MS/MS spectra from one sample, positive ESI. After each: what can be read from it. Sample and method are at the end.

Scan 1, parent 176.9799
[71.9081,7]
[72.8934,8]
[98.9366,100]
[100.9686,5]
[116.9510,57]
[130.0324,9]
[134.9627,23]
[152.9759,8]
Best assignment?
Likely inorganic or metal-containing ion. Confidence 0.80. Retention time: 1.9 min.

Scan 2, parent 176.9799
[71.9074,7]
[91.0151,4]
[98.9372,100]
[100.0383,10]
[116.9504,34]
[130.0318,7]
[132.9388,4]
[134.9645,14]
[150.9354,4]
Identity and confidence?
Likely inorganic or metal-containing ion. Confidence 0.80. Retention time: 1.9 min.

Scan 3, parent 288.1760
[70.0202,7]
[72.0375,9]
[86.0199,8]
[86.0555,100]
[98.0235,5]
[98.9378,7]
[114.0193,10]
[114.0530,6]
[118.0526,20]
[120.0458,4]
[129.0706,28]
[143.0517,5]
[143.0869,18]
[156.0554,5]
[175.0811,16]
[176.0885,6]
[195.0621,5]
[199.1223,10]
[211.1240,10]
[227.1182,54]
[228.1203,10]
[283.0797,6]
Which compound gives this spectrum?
Fragments with one fitting formula: 129.0706 C10H9+. Retention time: 1.9 min.

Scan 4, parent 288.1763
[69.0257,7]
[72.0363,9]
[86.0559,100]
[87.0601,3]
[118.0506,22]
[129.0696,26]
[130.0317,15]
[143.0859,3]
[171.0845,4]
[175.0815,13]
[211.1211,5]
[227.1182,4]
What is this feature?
Fragments with one fitting formula: 129.0696 C10H9+. Retention time: 2.0 min.

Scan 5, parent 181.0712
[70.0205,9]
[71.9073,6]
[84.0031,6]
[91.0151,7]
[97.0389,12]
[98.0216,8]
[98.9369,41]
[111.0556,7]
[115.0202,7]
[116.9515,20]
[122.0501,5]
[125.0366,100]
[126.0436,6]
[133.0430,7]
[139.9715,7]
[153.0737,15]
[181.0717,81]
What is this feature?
Fragments with one fitting formula: 111.0556 C5H7N2O+, 97.0389 C4H5N2O+. Retention time: 2.2 min.

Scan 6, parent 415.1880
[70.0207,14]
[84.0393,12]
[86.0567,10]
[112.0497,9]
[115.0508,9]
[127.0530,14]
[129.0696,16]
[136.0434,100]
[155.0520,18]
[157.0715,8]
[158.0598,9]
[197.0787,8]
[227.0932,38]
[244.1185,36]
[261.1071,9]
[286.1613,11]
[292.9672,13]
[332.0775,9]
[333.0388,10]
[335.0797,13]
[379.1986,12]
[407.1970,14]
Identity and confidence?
Fragments with one fitting formula: 129.0696 C10H9+, 112.0497 C4H6N3O+. Retention time: 2.3 min.

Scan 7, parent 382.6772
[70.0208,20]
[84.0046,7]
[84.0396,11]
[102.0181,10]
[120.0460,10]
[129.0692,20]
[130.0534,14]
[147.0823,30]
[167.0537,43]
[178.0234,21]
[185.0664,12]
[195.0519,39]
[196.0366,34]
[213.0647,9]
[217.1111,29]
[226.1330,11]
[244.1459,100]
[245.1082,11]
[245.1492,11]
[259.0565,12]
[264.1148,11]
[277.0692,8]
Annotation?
Fragments with one fitting formula: 129.0692 C10H9+, 102.0181 C3H4NO3+. Retention time: 2.3 min.

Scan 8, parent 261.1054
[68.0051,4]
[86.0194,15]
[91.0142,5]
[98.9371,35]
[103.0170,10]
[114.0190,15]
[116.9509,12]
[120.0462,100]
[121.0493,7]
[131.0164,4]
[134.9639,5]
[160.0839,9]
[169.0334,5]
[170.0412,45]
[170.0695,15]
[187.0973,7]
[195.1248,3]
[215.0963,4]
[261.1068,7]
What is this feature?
Mass differences fit C3H9NO2 to 170.0412. Retention time: 2.4 min.

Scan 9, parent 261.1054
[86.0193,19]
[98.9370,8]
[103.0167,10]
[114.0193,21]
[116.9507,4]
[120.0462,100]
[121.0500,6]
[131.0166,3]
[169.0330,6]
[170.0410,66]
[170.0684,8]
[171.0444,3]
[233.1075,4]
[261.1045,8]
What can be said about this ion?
Mass differences fit C3H9NO2 to 170.0410. Retention time: 2.4 min.

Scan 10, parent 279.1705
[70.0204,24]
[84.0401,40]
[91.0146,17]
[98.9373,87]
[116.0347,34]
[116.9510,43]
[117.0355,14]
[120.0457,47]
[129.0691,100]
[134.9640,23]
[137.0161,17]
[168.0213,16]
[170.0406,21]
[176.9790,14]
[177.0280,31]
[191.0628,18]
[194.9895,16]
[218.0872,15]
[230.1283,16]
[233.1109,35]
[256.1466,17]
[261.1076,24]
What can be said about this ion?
Ion formula probably C15H23N2O3+. The call may need more than this one scan. Some main peaks are unassigned, so the spectrum may be mixed. Retention time: 2.4 min.

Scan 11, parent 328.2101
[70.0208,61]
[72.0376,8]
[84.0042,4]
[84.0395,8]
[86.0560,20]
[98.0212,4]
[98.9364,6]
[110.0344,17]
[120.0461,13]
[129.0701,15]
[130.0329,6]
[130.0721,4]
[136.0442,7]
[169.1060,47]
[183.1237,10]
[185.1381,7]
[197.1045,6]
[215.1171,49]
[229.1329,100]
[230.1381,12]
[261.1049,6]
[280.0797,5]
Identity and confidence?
Fragments with one fitting formula: 129.0701 C10H9+, 110.0344 C4H4N3O+. Retention time: 2.5 min.

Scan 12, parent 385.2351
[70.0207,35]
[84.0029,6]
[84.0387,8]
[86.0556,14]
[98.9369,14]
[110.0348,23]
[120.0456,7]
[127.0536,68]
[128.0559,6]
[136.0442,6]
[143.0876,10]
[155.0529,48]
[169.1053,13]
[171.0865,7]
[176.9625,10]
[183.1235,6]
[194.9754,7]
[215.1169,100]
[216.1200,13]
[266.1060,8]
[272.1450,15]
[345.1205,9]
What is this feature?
Fragments with one fitting formula: 127.0536 C10H7+, 110.0348 C4H4N3O+. Retention time: 2.6 min.

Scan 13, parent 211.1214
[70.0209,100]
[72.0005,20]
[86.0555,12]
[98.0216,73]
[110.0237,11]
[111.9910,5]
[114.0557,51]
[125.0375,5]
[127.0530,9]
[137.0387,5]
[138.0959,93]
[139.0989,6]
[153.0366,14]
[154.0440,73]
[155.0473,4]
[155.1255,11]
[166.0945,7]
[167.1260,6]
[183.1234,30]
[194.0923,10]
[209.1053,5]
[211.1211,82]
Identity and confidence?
Fragments with one fitting formula: 114.0557 C5H8NO2+. Retention time: 2.7 min.

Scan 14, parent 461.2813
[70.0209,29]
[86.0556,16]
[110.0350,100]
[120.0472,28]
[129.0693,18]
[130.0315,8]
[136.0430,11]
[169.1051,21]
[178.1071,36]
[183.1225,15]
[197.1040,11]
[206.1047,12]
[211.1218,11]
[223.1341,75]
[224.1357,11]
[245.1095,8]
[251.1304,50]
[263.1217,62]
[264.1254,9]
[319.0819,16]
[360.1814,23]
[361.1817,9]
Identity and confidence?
Fragments with one fitting formula: 129.0693 C10H9+. Retention time: 2.9 min.

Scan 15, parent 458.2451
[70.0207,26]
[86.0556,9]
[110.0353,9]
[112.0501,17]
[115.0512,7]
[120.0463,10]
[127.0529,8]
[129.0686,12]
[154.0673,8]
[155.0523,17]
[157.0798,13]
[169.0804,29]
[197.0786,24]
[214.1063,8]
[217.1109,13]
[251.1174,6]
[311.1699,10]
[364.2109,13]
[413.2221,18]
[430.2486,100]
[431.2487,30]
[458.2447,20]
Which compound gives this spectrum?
Mass differences fit CO to 430.2486, CH3NO to 413.2221. Fragments with one fitting formula: 112.0501 C4H6N3O+. Retention time: 3.0 min.

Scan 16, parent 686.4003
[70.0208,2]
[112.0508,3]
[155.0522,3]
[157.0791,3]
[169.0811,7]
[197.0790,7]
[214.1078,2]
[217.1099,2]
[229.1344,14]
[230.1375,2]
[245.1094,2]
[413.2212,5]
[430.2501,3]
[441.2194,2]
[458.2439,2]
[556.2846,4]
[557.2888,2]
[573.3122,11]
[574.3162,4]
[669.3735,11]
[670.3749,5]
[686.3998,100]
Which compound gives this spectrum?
Mass differences fit NH3 to 669.3735. Retention time: 3.0 min.

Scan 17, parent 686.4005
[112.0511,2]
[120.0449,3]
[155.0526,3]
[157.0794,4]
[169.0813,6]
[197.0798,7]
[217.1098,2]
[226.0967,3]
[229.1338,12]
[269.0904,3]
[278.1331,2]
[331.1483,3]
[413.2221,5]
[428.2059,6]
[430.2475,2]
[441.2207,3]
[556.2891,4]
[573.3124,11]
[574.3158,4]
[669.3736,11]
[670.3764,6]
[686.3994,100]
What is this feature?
Mass differences fit NH3 to 669.3736. Retention time: 3.0 min.

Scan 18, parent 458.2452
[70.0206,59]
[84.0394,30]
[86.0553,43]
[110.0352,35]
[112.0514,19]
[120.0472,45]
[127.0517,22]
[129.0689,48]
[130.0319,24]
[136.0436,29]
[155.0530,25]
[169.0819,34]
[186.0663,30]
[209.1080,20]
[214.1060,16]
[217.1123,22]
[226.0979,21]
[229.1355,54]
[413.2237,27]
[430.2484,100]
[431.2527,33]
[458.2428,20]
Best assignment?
Mass differences fit CO to 430.2484, CH3NO to 413.2237. Retention time: 3.0 min.

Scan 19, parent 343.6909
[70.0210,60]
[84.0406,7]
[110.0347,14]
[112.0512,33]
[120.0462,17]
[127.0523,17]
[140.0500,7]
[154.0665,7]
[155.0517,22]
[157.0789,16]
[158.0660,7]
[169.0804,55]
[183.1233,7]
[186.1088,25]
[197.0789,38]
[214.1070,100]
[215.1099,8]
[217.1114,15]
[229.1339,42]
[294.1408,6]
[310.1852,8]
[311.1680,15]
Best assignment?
Fragments with one fitting formula: 110.0347 C4H4N3O+. Retention time: 3.1 min.

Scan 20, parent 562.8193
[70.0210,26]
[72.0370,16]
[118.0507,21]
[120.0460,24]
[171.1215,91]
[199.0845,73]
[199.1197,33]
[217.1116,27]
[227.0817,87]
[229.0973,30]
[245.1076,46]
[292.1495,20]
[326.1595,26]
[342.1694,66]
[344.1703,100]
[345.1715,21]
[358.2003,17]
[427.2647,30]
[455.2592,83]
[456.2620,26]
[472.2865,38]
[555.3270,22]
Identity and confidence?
Fragments with one fitting formula: 118.0507 C4H8NO3+. Retention time: 3.4 min.

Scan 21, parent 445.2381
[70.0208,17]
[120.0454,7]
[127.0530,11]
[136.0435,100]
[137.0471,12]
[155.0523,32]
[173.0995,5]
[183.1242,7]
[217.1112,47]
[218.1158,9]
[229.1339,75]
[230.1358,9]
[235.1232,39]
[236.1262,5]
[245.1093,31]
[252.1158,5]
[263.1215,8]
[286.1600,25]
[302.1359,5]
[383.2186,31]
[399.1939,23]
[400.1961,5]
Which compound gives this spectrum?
Probably not a sample metabolite as such: magnesium adduct ion, MgC17H38N2O8Na+. Confidence 0.53. Retention time: 3.4 min.

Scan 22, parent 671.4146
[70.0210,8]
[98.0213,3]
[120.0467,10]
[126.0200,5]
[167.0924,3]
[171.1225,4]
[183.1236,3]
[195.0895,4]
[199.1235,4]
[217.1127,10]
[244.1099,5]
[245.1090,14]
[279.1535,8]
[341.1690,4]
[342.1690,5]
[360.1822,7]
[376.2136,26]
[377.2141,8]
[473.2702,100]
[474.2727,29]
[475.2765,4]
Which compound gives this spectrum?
Ion formula probably C35H55N6O7+. The call may need more than this one scan. Confidence 0.55. Retention time: 3.5 min.
Fragment ions: m/z 473.2702 C20H37N6O7+ | m/z 342.1690 C20H24NO4+ | m/z 245.1090 C5H17N4O7+

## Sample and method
Sample origin: Paenibacillus
Acquired on: impact HD
Preparation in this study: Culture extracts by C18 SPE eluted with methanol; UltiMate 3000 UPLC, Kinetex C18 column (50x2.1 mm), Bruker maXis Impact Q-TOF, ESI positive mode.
Medium: BHI
Time: 96 h
Material: bacterial culture extract
Title: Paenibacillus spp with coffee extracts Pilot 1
